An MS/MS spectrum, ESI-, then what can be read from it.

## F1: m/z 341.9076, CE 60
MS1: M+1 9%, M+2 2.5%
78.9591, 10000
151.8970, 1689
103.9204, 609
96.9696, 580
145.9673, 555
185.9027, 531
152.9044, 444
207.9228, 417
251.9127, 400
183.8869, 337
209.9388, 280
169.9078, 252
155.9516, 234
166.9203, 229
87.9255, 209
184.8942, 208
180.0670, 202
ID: Likely inorganic or metal-containing ion. Estimated probability 0.80. Retention 0.8 min.

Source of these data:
Species: Quercus ilex
Acquired on: Thermo Q Exactive Orbitrap
Run details: method: negative mode; treatment: control (watered, not inoculated); material: leaf; time: day 12; chromatography: Reversed phase; ACQUITY UPLC BEH C18 (100 x 2.1mm,1.7um)
Data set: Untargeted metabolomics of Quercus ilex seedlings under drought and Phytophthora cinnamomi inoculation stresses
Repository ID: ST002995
